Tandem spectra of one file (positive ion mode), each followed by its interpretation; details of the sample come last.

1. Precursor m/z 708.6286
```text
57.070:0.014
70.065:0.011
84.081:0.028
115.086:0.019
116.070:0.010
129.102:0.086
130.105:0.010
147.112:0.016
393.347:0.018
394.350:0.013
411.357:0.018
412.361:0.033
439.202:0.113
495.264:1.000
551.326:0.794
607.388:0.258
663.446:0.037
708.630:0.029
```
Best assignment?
Best ion formula, uncertain: C43H83N2O5+. The selected precursor is its M+1 isotope peak. tR 26.7 min.

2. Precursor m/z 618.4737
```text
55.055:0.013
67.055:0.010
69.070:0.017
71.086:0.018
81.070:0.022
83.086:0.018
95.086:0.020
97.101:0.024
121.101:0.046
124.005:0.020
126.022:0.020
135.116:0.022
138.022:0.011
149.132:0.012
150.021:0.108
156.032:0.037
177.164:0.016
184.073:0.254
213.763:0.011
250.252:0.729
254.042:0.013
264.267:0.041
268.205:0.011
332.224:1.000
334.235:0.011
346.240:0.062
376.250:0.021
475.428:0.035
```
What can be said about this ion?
[M+H]+ of C34H67NO6S; a weak lead is Flavocristamide A, CC(C)CCCCCCCCCC=CC(O)C(CS(=O)(=O)O)NC(=O)CC(O)CCCCCCCCCCCC(C)C or something close to it. Class: Fatty Acyls. Estimated probability 0.52. tR 26.4 min.
Candidates for C34H67NO6S [M+H]+, with the chance of each: Flavocristamide A, CC(C)CCCCCCCCCC=CC(O)C(CS(=O)(=O)O)NC(=O)CC(O)CCCCCCCCCCCC(C)C 0.33; CCCCCCCCCCCCC=CC(O)C(CS(=O)(=O)O)NC(=O)C(O)CCCCCCCCCCCCCCC 0.05; other 0.62
Assigned peaks: 121.101: C9H13+; 150.021: C4H8NO3S+; 184.073: C9H12O4+•; 250.252: C17H32N+; 264.267: C18H34N+; 332.224: C17H34NO3S+; 346.240: C18H36NO3S+

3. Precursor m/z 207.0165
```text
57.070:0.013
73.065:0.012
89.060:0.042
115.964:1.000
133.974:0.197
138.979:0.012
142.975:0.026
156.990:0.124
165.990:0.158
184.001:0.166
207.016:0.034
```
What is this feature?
Reads as inorganic or metal-containing ion. Estimated probability 0.80. tR 26.7 min.

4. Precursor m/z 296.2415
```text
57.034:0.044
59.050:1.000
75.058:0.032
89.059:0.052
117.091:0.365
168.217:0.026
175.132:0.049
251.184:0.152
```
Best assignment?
Likely formula C14H30O5 ([M+NH4]+, ion C14H34NO5+). Estimated probability 0.71. tR 26.7 min.
Candidates for C14H30O5 [M+NH4]+, with the chance of each: CCOCC(C)OCC(C)OCC(C)OCC(C)O 0.27; 2-[2-[2-(2-ethoxypropoxy)propoxy]propoxy]propan-1-ol, CCOC(C)COC(C)COC(C)COC(C)CO 0.08; CCOCCCOCCCOCCCOCCCO (in silico) 0.03; other 0.62
Assigned peaks: 57.034: C3H5O+; 59.050: C3H7O+; 89.059: C4H9O2+; 117.091: C6H13O2+; 251.184: C12H27O5+ (loss of C2H7N)

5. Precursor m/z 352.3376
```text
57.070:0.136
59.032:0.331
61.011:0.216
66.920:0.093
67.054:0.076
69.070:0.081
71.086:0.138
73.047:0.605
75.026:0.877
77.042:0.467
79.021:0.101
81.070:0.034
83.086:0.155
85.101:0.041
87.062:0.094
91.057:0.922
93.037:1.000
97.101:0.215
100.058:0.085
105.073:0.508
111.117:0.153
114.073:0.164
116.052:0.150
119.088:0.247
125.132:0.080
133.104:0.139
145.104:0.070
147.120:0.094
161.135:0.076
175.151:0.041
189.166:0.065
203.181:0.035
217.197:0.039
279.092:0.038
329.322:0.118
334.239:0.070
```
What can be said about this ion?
Low-mass fragments fit 125.132 C9H17+, 111.117 C8H15+, 97.101 C7H13+, 83.086 C6H11+, 71.086 C5H11+, 69.070 C5H9+, 67.054 C5H7+. tR 26.4 min.

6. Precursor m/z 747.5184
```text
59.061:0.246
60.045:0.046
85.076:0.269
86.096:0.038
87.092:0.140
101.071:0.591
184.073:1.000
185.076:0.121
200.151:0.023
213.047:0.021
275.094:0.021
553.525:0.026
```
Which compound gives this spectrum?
Low-mass fragments fit 101.071 C4H9N2O+, 87.092 C4H11N2+, 85.076 C4H9N2+, 59.061 C2H7N2+. tR 26.7 min.

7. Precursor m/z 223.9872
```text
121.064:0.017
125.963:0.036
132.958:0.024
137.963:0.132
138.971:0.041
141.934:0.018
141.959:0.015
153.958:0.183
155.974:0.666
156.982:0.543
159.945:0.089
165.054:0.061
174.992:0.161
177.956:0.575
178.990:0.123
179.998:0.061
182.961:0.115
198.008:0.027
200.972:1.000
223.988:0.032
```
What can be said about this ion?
Reads as inorganic or metal-containing ion. Estimated probability 0.80. tR 26.7 min.

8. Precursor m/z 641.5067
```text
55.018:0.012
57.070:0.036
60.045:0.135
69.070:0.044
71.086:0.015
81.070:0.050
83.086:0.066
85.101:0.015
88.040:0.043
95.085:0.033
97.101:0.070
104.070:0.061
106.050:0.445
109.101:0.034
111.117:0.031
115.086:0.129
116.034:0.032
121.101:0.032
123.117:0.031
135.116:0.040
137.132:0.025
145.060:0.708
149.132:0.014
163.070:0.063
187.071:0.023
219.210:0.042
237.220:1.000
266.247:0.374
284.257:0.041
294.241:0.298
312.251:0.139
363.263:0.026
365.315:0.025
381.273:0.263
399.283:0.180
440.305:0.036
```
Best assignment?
Likely formula C36H68N2O7 ([M+H]+, ion C36H69N2O7+). Class: Carboxylic acids and derivatives. Estimated probability 1.00. tR 26.4 min.
Candidates for C36H68N2O7 [M+H]+, with the chance of each: CC(C)CCCCCCCCCCCC(=O)OC(CCCCCCCCCCC(C)C)CC(=O)NCC(=O)NC(CO)C(=O)O 0.10; Topostin D (D640), CCCCCCCCCCCCCC(CC(=O)NCC(=O)NC(CO)C(=O)O)OC(=O)CCCCCCCCCCCC(C)C 0.08; other 0.82
Assigned peaks: 60.045: C2H6NO+; 69.070: C5H9+; 81.070: C6H9+; 83.086: C6H11+; 88.040: C3H6NO2+; 97.101: C7H13+; 104.070: C4H10NO2+; 106.050: C3H8NO3+; 115.086: C5H11N2O+; 135.116: C10H15+; 145.060: C5H9N2O3+; 163.070: C5H11N2O4+; 219.210: C16H27+; 237.220: C16H29O+; 266.247: C17H32NO+; 284.257: C17H34NO2+; 294.241: C18H32NO2+; 381.273: C21H37N2O4+; 399.283: C21H39N2O5+

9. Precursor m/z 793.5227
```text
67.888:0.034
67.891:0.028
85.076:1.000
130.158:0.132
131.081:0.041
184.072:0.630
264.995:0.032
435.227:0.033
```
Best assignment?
Low-mass fragments fit 130.158 C8H20N+, 85.076 C4H9N2+. tR 26.7 min.

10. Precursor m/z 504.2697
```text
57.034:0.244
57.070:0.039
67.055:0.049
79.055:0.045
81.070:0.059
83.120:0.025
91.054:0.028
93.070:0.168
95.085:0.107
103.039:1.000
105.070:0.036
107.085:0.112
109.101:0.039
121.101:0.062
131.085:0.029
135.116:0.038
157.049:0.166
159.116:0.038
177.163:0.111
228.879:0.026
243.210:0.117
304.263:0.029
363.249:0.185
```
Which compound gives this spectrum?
Best ion formula, uncertain: C24H43NO8P+. Estimated probability 0.81. tR 26.8 min.
Assigned peaks: 57.034: C3H5O+; 67.055: C5H7+; 79.055: C6H7+; 81.070: C6H9+; 93.070: C7H9+; 95.085: C7H11+; 103.039: C4H7O3+; 107.085: C8H11+; 121.101: C9H13+; 157.049: C7H9O4+; 177.163: C13H21+; 243.210: C18H27+

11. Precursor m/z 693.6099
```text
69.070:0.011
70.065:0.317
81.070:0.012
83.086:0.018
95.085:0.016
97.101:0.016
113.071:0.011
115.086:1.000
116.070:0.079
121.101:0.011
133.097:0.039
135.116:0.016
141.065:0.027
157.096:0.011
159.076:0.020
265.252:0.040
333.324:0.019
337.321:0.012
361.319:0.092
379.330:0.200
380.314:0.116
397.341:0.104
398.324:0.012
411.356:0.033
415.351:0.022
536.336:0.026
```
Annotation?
Likely formula C42H80N2O5 ([M+H]+, ion C42H81N2O5+). Class: Carboxylic acids and derivatives. Estimated probability 0.98. tR 26.5 min.
Candidates for C42H80N2O5 [M+H]+, with the chance of each: CCCCCCCCCCCCCCCC(CC(=O)NC(CCCN)C(=O)O)OC(=O)CCCCCCCCCC1CC1CCCCCC 0.24; CCCCCCCCCC=CCCCCCCCC(=O)OC(CCCCCCCCC)CCCCCCCC(=O)NC(CCCN)C(=O)O 0.03; CCCCCCCCC=CCCCCCCCCC(=O)OC(CCCCCCCCCCCCCCC)CC(=O)NC(CCCN)C(=O)O (in silico) 0.03; other 0.70
Assigned peaks: 70.065: C4H8N+; 115.086: C5H11N2O+; 116.070: C5H10NO2+; 265.252: C18H33O+; 361.319: C23H41N2O+; 379.330: C23H43N2O2+; 380.314: C23H42NO3+; 397.341: C23H45N2O3+

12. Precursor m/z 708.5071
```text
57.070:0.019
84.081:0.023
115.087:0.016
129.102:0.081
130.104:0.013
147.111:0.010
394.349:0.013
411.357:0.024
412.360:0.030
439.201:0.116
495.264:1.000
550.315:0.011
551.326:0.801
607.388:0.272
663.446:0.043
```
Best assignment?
Low-mass fragments fit 129.102 C6H13N2O+. Tentative formulas, best first: C46H66N3O3+ (82% of fragment height). tR 26.5 min.

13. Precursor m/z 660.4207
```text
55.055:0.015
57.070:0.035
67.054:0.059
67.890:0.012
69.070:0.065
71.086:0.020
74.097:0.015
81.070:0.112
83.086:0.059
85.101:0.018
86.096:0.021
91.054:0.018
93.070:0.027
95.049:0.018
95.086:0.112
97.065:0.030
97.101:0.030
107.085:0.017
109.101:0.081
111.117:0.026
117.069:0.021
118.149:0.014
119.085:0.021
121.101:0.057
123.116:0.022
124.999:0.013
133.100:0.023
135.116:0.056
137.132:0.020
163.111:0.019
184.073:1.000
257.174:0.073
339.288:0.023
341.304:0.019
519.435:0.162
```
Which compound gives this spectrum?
Best ion formula, uncertain: C34H63NO9P+. Estimated probability 0.76. tR 26.6 min.
Assigned peaks: 67.054: C5H7+; 69.070: C5H9+; 81.070: C6H9+; 83.086: C6H11+; 95.086: C7H11+; 109.101: C8H13+; 121.101: C9H13+; 135.116: C10H15+; 184.073: C5H15NO4P+; 257.174: C14H25O4+

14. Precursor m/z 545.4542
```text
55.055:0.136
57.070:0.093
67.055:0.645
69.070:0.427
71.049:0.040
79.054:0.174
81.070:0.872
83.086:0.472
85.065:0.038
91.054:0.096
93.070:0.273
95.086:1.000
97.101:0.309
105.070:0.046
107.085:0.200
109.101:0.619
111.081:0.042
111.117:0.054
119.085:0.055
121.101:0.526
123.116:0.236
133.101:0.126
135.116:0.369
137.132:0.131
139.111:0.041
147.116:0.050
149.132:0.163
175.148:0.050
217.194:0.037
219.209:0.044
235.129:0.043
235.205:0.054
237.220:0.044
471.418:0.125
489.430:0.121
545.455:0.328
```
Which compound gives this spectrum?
Best ion formula, uncertain: C35H61O4+. Estimated probability 0.70. tR 26.5 min.
Assigned peaks: 55.055: C4H7+; 57.070: C4H9+; 67.055: C5H7+; 69.070: C5H9+; 71.049: C4H7O+; 79.054: C6H7+; 81.070: C6H9+; 83.086: C6H11+; 91.054: C7H7+; 93.070: C7H9+; 95.086: C7H11+; 97.101: C7H13+; 105.070: C8H9+; 107.085: C8H11+; 109.101: C8H13+; 111.081: C7H11O+; 111.117: C8H15+; 119.085: C9H11+; 121.101: C9H13+; 123.116: C9H15+; 133.101: C10H13+; 135.116: C10H15+; 137.132: C10H17+; 139.111: C9H15O+; 147.116: C11H15+; 149.132: C11H17+; 175.148: C13H19+; 235.205: C16H27O+; 237.220: C16H29O+; 471.418: C32H55O2+ (loss of C3H6O2); 489.430: C32H57O3+ (loss of C3H4O); 545.455: precursor

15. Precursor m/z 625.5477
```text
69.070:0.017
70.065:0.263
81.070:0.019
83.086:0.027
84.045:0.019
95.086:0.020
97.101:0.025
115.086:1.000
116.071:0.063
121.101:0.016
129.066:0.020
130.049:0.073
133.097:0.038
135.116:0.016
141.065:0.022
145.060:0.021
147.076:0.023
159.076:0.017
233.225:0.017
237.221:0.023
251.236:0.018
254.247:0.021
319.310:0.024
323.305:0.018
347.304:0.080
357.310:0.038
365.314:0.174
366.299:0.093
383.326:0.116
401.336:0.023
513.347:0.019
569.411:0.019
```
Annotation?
Likely formula C37H72N2O5 ([M+H]+, ion C37H73N2O5+). Estimated probability 1.00. tR 26.4 min.
Candidates for C37H72N2O5 [M+H]+, with the chance of each: Ornithine-containing lipid, CC(C)CCCCCCCCCCCC(=O)OC(CCCCCCCCCCCC(C)C)CC(=O)NC(CCCN)C(=O)O 0.15; CCCCCCCCCCCCCCC(CC(=O)NC(CCCN)C(=O)O)OC(=O)CCCCCCCCCCCC(C)C (in silico) 0.06; CCCCCCCCCCCCCCC(=O)OC(CCCCCCCCCCCCCC)CC(=O)NC(CCCN)C(=O)O (in silico) 0.03; other 0.76
Assigned peaks: 70.065: C4H8N+; 115.086: C5H11N2O+; 116.071: C5H10NO2+; 130.049: C5H8NO3+; 365.314: C22H41N2O2+; 366.299: C22H40NO3+; 383.326: C22H43N2O3+

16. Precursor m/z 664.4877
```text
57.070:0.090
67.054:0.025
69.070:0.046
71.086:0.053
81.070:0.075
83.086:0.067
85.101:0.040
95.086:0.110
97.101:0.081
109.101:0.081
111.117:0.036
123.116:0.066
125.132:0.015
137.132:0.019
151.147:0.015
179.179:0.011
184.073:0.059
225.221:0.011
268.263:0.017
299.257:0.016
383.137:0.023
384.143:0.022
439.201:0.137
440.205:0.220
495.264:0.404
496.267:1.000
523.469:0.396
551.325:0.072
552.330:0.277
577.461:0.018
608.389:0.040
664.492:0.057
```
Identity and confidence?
The ion is C35H71NO8P+. Much of the strong signal is not assigned to this ion. tR 26.6 min.

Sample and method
Organism or sample type: Limimaricola aestuariicola
Mass spectrometer: Q Exactive Plus
Preparation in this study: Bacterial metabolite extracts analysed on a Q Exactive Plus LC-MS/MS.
Setting: Wadden Sea isolate
Material: bacterial metabolite extract
Project: microbeMASST submission MPI Bremen
Accession: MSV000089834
